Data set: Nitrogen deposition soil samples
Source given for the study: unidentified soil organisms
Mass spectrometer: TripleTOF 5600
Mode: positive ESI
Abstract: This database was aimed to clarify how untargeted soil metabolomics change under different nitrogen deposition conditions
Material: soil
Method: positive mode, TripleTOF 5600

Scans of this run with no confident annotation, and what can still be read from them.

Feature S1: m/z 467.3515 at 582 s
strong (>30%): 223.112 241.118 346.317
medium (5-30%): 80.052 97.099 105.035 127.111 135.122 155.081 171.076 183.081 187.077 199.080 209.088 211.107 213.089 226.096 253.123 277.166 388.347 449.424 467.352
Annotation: The ion is C31H47O3+. Another ion of the same compound would help confirm this. Much of the strong signal is not assigned to this ion.

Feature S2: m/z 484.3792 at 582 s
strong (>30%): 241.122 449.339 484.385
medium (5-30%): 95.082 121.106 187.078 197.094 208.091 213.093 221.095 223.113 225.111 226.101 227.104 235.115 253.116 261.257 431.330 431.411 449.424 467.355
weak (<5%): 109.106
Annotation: Ion C31H50NO3+, likely [M+NH4]+ of C31H46O3; structure open. Class: Prenol lipids. Estimated probability 0.84.
Ranked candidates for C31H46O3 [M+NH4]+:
omega-hydroxyphylloquinone, CC(=CCC1=C(C)C(=O)c2ccccc2C1=O)CCCC(C)CCCC(C)CCCC(C)CO 0.11
Phytonadione epoxide, (E,2S,3R)-, CC(=CCC12OC1(C)C(=O)c1ccccc1C2=O)CCCC(C)CCCC(C)CCCC(C)C 0.11
CC(=CCC1=C(C)C(=O)c2ccccc2C1=O)CC(O)CC(C)CCCC(C)CCCC(C)C 0.04
CC1=C(CC2OC2(C)CCCC(C)CCCC(C)CCCC(C)C)C(=O)c2ccccc2C1=O 0.03
other 0.71

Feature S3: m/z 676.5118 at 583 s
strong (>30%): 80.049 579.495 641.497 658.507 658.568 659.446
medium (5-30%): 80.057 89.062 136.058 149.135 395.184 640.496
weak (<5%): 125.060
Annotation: Precursor loses H2O to 658.507, 2 H2O to 640.496.

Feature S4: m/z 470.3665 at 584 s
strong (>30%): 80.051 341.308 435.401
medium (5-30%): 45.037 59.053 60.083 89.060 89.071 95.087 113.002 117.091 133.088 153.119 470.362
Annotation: Low-mass fragments fit 95.087 C7H11+, 89.071 C3H9N2O+, 89.060 C4H9O2+, 80.051 C5H6N+. Possible markers: 89.060 (polyethylene glycol unit).

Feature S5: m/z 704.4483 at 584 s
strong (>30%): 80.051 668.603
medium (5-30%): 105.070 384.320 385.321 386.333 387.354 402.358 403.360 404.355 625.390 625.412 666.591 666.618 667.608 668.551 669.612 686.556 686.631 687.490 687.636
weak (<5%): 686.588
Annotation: Low-mass fragments fit 105.070 C8H9+, 80.051 C5H6N+.

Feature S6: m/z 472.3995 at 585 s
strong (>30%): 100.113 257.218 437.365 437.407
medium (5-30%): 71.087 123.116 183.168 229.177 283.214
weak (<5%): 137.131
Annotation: Precursor loses H2O + NH3 to 437.365. Low-mass fragments fit 100.113 C6H14N+.

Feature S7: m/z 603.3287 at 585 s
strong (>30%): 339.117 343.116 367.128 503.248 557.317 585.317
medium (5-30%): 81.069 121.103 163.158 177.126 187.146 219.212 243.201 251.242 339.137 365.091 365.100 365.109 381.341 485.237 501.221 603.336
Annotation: Ranked ion formulas (unconfirmed): C32H47N2O9+, score 0.54. Top candidate: [M+H]+ of C32H46N2O9. Precursor loses H2O to 585.317.

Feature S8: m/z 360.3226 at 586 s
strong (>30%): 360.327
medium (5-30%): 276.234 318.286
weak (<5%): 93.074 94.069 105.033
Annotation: The ion is C22H43NNaO+. Another ion of the same compound would help confirm this.

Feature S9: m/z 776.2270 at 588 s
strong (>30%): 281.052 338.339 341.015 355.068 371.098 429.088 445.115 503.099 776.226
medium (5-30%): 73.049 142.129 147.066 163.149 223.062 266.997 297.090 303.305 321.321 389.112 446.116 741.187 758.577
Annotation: Precursor loses H2O + NH3 to 741.187. Low-mass fragments fit 163.149 C12H19+.

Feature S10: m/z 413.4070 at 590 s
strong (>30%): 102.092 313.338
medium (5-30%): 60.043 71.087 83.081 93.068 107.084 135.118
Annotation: Low-mass fragments fit 135.118 C10H15+, 71.087 C5H11+.

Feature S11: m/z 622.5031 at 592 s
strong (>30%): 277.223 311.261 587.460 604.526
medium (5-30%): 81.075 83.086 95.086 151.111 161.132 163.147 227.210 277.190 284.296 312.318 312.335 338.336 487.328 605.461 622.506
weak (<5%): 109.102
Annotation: Assigned ions: 161.132 C12H17+, 83.086 C6H11+. Tentative composition C37H68NO6+.

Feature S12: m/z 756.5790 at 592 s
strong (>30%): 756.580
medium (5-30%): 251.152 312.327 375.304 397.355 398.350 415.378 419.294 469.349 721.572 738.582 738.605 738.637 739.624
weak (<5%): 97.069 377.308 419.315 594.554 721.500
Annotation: Tentative composition C46H78NO7+. This scan alone may not settle the call.

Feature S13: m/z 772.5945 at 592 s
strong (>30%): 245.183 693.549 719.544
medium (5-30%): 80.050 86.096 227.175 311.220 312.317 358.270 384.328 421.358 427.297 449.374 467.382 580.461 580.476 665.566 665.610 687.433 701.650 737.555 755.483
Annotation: Precursor loses H2O + NH3 to 737.555. Low-mass fragments fit 86.096 C5H12N+, 80.050 C5H6N+.

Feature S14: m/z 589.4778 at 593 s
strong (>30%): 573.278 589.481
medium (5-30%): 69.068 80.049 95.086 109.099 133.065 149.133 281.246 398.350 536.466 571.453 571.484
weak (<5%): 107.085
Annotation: Tentative composition C35H66NaO5+. Another ion of the same compound would help confirm this.

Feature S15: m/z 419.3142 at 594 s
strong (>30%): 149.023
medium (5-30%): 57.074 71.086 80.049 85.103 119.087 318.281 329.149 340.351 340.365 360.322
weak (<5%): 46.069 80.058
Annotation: Ion C26H43O4+, likely [M+H]+ of C26H42O4; structure open. Estimated probability 0.87.
Ranked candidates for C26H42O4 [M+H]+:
Diisononyl phthalate, CC(C)CCCCCCOC(=O)c1ccccc1C(=O)OCCCCCCC(C)C 0.15
Octyl decyl phthalate, CCCCCCCCCCOC(=O)c1ccccc1C(=O)OCCCCCCCC 0.05
other 0.80

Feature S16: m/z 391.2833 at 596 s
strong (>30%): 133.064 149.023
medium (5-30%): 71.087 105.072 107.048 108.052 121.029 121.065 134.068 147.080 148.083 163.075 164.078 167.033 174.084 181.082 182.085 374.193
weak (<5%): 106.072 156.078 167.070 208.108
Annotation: Ion C24H39O4+, likely [M+H]+ of C24H38O4; structure open. Class: Benzene and substituted derivatives. Estimated probability 0.89.

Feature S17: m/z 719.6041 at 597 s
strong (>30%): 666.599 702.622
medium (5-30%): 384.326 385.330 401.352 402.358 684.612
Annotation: The ion is C42H84KN2O4+. Another ion of the same compound would help confirm this.

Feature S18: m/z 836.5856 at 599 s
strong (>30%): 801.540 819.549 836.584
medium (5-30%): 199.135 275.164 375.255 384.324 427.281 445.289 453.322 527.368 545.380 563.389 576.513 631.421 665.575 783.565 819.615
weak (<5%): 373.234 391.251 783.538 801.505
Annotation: Ion C47H82NO11+, likely [M+NH4]+ of C47H78O11; structure open.

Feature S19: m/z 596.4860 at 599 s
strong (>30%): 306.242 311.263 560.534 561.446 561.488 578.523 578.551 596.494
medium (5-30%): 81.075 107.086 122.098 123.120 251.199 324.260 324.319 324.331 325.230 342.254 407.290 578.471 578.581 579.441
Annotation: Precursor loses H2O + NH3 to 561.446. Low-mass fragments fit 122.098 C8H12N+, 107.086 C8H11+.

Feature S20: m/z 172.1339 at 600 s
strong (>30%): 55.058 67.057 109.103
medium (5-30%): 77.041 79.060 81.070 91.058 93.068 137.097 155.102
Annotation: Precursor loses H2O + NH3 to 137.097. Low-mass fragments fit 109.103 C8H13+.

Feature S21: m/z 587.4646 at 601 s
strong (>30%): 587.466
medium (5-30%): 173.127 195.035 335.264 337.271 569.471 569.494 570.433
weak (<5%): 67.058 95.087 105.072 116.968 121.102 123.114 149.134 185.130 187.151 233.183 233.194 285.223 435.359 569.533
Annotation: Low-mass fragments fit 149.134 C11H17+, 121.102 C9H13+, 95.087 C7H11+.

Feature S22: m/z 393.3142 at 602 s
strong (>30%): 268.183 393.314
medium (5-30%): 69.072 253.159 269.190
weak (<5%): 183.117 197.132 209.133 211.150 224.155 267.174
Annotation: [M+H]+ of C28H40O; best candidate, uncertain: Ergosta-4,6,8(14),22-tetraen-3-one, CC(C)C(C)C=CC(C)C1CCC2=C3C=CC4=CC(=O)CCC4(C)C3CCC21C. Estimated probability 0.66.
Ranked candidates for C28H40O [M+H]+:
Ergosta-4,6,8(14),22-tetraen-3-one, CC(C)C(C)C=CC(C)C1CCC2=C3C=CC4=CC(=O)CCC4(C)C3CCC21C 0.66
other 0.34
